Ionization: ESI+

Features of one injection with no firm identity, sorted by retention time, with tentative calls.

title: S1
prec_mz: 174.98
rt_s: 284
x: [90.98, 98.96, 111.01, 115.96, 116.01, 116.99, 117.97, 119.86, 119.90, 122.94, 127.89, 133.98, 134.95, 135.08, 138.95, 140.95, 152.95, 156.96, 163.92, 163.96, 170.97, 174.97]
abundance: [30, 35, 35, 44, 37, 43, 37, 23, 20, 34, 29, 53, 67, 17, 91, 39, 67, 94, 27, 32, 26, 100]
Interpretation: Reads as inorganic or metal-containing ion. (p = 0.65)

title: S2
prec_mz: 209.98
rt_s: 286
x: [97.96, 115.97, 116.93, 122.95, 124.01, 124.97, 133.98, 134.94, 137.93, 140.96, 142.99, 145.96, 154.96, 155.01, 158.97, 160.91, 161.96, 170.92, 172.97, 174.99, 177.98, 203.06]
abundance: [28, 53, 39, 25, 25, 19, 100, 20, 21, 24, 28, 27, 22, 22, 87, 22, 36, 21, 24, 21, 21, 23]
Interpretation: Reads as inorganic or metal-containing ion. (p = 0.65)

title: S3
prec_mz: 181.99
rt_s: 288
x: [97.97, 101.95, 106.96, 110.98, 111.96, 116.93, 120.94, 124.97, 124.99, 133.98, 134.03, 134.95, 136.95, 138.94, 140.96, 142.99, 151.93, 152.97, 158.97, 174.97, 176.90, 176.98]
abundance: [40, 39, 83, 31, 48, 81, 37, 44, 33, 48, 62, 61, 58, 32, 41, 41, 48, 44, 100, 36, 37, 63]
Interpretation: Reads as inorganic or metal-containing ion. (p = 0.65)

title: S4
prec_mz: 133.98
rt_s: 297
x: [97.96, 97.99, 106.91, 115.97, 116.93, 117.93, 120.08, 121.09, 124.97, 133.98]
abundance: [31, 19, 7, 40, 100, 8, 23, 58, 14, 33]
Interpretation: Reads as inorganic or metal-containing ion. (p = 0.80)

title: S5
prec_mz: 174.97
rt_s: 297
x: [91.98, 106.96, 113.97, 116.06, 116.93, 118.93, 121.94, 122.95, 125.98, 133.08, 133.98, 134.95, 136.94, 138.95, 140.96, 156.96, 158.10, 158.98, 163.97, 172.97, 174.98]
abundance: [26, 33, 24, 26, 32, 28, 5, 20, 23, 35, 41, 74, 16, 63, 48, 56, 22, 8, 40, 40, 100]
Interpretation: Reads as inorganic or metal-containing ion. (p = 0.65)

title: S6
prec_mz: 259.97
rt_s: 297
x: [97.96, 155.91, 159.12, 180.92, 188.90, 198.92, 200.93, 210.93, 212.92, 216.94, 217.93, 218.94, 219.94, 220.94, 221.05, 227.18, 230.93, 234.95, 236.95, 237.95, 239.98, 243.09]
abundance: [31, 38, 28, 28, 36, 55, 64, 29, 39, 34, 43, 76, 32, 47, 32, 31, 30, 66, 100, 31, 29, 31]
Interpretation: Reads as inorganic or metal-containing ion. (p = 0.65)

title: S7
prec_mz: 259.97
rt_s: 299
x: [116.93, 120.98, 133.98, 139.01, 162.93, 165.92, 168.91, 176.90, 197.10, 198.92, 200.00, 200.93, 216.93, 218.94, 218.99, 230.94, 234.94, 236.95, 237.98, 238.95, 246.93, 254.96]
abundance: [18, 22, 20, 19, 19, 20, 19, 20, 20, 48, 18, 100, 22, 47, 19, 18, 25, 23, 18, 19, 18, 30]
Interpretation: Reads as inorganic or metal-containing ion. (p = 0.65)

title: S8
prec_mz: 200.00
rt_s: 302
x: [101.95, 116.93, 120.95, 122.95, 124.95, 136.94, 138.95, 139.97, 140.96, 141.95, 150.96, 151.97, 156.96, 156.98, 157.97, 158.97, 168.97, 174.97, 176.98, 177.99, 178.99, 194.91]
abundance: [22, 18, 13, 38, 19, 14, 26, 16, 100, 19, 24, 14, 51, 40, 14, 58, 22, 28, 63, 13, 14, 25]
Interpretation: Reads as inorganic or metal-containing ion. (p = 0.80)

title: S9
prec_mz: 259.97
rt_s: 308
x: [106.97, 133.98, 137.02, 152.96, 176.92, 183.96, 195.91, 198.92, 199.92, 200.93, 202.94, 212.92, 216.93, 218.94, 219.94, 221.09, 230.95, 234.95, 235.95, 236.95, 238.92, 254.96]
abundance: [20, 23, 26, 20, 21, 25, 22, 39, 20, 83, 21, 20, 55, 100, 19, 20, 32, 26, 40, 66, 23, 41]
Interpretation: Reads as inorganic or metal-containing ion. (p = 0.65)

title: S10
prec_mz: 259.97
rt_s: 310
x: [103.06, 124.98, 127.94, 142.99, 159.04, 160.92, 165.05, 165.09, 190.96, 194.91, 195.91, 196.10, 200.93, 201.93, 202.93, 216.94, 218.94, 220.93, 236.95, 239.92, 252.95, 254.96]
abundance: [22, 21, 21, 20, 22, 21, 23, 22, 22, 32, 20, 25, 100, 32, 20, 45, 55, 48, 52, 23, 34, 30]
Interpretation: Reads as inorganic or metal-containing ion. (p = 0.65)

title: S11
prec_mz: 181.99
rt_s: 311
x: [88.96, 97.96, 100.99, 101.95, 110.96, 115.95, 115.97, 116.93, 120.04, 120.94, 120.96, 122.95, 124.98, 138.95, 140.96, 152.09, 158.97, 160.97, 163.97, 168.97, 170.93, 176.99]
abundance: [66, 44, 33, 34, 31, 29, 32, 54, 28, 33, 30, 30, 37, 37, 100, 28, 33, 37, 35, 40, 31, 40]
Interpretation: Reads as inorganic or metal-containing ion. (p = 0.65)

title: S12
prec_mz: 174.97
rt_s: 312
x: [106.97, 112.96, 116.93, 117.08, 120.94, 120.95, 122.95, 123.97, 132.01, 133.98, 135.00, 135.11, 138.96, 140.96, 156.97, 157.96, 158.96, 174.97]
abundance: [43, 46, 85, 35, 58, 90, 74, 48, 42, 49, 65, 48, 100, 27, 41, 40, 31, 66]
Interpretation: Reads as inorganic or metal-containing ion. (p = 0.65)

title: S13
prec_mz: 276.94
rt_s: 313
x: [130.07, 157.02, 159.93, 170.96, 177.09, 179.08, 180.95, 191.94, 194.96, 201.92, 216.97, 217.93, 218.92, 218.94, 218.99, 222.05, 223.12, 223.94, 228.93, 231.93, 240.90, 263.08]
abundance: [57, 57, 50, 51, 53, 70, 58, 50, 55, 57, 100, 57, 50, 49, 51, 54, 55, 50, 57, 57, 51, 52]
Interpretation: Reads as inorganic or metal-containing ion. (p = 0.65)

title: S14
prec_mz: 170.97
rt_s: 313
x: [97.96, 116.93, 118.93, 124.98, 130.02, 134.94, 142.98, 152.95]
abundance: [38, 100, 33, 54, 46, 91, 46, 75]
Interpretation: Reads as inorganic or metal-containing ion. (p = 0.80)

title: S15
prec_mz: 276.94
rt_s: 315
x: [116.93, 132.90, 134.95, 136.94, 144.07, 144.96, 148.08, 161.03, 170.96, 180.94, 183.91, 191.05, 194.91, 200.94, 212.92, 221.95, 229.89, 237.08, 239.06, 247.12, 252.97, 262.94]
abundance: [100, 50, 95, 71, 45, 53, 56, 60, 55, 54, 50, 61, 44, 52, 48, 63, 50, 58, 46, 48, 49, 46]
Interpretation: Reads as inorganic or metal-containing ion. (p = 0.65)

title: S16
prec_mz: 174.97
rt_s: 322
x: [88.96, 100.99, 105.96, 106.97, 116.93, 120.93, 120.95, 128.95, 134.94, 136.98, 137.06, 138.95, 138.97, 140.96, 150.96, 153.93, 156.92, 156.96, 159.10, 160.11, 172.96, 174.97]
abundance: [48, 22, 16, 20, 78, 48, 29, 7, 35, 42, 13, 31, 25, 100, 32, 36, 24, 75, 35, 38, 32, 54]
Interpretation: Reads as inorganic or metal-containing ion. (p = 0.65)

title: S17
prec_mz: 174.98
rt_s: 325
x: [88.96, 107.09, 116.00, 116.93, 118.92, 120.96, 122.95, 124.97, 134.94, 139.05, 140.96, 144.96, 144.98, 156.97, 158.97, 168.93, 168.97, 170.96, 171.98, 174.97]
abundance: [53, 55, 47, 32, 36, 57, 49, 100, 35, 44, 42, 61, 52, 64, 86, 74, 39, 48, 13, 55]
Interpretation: Reads as inorganic or metal-containing ion. (p = 0.65)

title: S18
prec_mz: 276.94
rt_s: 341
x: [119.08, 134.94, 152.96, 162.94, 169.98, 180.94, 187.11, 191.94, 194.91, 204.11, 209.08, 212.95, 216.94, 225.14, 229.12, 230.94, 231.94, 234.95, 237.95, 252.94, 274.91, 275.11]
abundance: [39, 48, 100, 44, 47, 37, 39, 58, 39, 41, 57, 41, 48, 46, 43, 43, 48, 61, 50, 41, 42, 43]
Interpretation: Reads as inorganic or metal-containing ion. (p = 0.65)

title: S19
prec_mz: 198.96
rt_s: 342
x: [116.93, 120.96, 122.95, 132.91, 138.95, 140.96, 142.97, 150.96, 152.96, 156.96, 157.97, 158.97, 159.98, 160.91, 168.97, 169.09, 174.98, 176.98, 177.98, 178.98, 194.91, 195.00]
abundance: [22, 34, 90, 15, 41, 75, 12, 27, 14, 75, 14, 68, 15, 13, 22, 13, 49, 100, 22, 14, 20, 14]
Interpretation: Reads as inorganic or metal-containing ion. (p = 0.80)

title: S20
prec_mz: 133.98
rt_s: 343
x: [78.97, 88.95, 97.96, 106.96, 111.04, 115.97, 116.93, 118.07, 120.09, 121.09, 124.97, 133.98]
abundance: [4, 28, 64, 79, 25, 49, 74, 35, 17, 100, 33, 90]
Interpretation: Reads as inorganic or metal-containing ion. (p = 0.80)

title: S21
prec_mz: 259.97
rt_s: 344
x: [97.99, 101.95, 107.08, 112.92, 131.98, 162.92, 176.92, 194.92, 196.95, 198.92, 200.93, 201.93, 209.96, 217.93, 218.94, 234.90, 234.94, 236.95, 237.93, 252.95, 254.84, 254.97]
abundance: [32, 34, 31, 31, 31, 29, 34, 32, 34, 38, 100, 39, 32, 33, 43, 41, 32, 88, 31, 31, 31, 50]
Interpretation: Reads as inorganic or metal-containing ion. (p = 0.65)

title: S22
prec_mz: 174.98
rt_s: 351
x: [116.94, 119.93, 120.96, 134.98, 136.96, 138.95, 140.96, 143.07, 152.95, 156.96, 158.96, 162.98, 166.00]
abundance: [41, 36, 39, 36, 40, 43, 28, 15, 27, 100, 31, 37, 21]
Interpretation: Reads as inorganic or metal-containing ion. (p = 0.65)
